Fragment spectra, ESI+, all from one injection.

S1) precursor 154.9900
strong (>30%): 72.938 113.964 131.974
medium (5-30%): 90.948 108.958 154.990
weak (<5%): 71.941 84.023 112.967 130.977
Likely inorganic or metal-containing ion. RT = 8.4 min

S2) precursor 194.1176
strong (>30%): 135.044 [C8H7O2+] 194.117 [C11H16NO2+ precursor]
medium (5-30%): 58.066 [C3H8N+]
weak (<5%): 59.056 64.081 90.043 107.049 [C7H7O+] 111.968 129.979 167.069
[M]+ of C11H16NO2; best candidate, uncertain: (4-carboxyphenyl)methyl-trimethylazanium, C[N+](C)(C)Cc1ccc(C(=O)O)cc1. RT = 8.0 min.
Possible structures for C11H16NO2 [M]+ (probability): (4-carboxyphenyl)methyl-trimethylazanium, C[N+](C)(C)Cc1ccc(C(=O)O)cc1, p=58%; (3-carboxyphenyl)methyl-trimethylazanium, C[N+](C)(C)Cc1cccc(C(=O)O)c1, p=6%; something else, p=36%

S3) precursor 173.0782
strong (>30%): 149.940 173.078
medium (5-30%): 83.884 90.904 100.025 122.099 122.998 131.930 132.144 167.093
Likely inorganic or metal-containing ion. RT = 8.5 min

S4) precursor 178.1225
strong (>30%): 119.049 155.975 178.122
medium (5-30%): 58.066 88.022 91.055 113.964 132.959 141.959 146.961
Ion formula C11H16NO+; adduct and structure open. RT = 8.7 min

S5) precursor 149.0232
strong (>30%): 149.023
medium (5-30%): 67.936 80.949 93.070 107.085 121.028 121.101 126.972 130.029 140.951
Ion formula probably C8H5O3+. RT = 7.7 min

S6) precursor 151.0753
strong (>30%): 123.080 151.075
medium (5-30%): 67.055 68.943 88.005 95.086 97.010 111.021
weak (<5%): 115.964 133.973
Neutral losses: CO to 123.080. Low-mass fragments fit 123.080 C8H11O+, 95.086 C7H11+, 67.055 C5H7+. No confident formula. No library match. RT = 8.2 min

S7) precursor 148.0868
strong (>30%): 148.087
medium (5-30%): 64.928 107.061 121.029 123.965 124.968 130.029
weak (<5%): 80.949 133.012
Ion formula probably C8H10N3+. Possibly formed in the source. RT = 8.6 min

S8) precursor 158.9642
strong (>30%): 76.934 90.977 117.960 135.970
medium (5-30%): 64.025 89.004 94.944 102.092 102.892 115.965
Likely inorganic or metal-containing ion. RT = 8.0 min

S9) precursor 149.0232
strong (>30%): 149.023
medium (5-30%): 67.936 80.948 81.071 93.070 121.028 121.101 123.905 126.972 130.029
Ion formula probably C8H5O3+. RT = 8.2 min

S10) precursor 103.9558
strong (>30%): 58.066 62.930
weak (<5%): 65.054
Likely inorganic or metal-containing ion. This scan alone may not settle the call. RT = 8.6 min

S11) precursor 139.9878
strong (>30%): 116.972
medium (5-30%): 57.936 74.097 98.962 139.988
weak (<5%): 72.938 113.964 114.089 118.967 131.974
Likely inorganic or metal-containing ion. RT = 8.3 min

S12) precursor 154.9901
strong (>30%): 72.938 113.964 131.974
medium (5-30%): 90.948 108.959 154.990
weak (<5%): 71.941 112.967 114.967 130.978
Likely inorganic or metal-containing ion. RT = 7.9 min

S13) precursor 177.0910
strong (>30%): 177.091 [C11H13O2+ precursor]
medium (5-30%): 58.066 91.055 [C7H7+] 113.964 119.049 [C8H7O+] 121.065 [C8H9O+] 128.951 131.974 149.096 [C10H13O+] 153.937
Ion formula C11H13O2+; adduct and structure open. This scan alone may not settle the call. RT = 7.9 min.
Possible structures for C11H12O2 [M+H]+ (probability): Allyl phenylacetate, C=CCOC(=O)Cc1ccccc1, p=19%; 3-(4-methoxyphenyl)-2-methylprop-2-enal, COc1ccc(C=C(C)C=O)cc1, p=7%; something else, p=74%

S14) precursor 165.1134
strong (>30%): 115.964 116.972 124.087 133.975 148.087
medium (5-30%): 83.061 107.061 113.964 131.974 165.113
Ion formula probably C8H13N4+. Some main peaks are unassigned, so the spectrum may be mixed. RT = 8.0 min

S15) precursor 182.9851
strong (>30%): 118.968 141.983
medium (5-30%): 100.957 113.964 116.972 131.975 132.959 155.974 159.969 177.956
Likely inorganic or metal-containing ion. RT = 8.1 min

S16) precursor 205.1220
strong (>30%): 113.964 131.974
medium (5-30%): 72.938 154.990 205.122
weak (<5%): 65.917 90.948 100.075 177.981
Likely inorganic or metal-containing ion. RT = 8.2 min

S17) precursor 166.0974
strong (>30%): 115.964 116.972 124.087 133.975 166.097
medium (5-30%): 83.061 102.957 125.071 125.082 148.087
Ion formula C8H12N3O+; adduct and structure open. This scan alone may not settle the call. RT = 8.9 min

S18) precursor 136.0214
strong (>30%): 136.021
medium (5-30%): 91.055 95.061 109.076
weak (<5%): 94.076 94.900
No confident formula. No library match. RT = 8.9 min

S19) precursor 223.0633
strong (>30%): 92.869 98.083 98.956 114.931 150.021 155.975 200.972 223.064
Likely inorganic or metal-containing ion. This scan alone may not settle the call. RT = 8.2 min

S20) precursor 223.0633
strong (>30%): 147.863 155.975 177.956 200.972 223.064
Likely inorganic or metal-containing ion. This scan alone may not settle the call. RT = 8.8 min

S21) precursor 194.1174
strong (>30%): 135.044 [C8H7O2+] 194.117 [C11H16NO2+ precursor]
medium (5-30%): 58.066 [C3H8N+]
weak (<5%): 72.896 107.049 [C7H7O+] 136.047
[M]+ of C11H16NO2; best candidate, uncertain: (4-carboxyphenyl)methyl-trimethylazanium, C[N+](C)(C)Cc1ccc(C(=O)O)cc1. RT = 8.5 min.
Possible structures for C11H16NO2 [M]+ (probability): (4-carboxyphenyl)methyl-trimethylazanium, C[N+](C)(C)Cc1ccc(C(=O)O)cc1, p=58%; (3-carboxyphenyl)methyl-trimethylazanium, C[N+](C)(C)Cc1cccc(C(=O)O)c1, p=6%; something else, p=36%

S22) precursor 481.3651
strong (>30%): 481.365 [C30H50NaO3+ precursor]
medium (5-30%): 191.104 [C10H16NaO2+] 329.245 [C20H34NaO2+]
weak (<5%): 79.074 236.234 313.251 [C20H34NaO+] 330.246
Ion formula probably C30H50NaO3+. RT = 8.0 min

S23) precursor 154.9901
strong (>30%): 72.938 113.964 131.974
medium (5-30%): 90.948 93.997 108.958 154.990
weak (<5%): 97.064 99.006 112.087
Likely inorganic or metal-containing ion. RT = 8.9 min

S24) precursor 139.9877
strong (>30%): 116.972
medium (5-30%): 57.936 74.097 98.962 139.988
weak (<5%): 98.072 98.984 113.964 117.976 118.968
Likely inorganic or metal-containing ion. RT = 8.8 min

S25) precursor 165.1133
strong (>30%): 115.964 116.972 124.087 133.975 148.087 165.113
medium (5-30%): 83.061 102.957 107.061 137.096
Ion formula probably C8H13N4+. RT = 8.5 min

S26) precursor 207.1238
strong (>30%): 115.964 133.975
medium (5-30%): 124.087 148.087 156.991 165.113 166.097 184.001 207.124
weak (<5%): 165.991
Ion formula C10H15N4O+; adduct and structure open. This scan alone may not settle the call. Some main peaks are unassigned, so the spectrum may be mixed. RT = 8.7 min

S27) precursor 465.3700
strong (>30%): 465.371 [C30H50NaO2+ precursor]
medium (5-30%): 175.109 [C10H16NaO+] 313.250 [C20H34NaO+]
weak (<5%): 68.919 119.886 152.176 209.214 313.983 453.555
Ion C30H50NaO2+, likely [M+Na]+ of C30H50O2; structure open. RT = 8.5 min

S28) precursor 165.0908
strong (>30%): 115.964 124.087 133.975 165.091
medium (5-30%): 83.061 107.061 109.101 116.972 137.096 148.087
Ion formula probably C10H13O2+. RT = 8.4 min

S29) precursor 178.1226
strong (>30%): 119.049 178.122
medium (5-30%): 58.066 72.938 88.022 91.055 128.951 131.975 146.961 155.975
Ion formula C11H16NO+; adduct and structure open. RT = 8.2 min

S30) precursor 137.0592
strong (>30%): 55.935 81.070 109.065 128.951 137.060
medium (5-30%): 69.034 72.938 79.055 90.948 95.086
Ion formula C8H9O2+; adduct and structure open. RT = 7.9 min

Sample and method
Organism: Rattus norvegicus
Acquired on: Q Exactive
Material: feces
Time: time point 3
Strain: Sprague Dawley
Latitude and longitude as deposited: 42.06 N, 87.67 W
Treatment: prebiotic diet (GOS and polydextrose)
Method: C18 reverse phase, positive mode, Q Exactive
Extract: methanol-water methanol-water (1:1)
Sleep: sleep deprivation
Dataset: ONR Primary - Stool and Plasma
MassIVE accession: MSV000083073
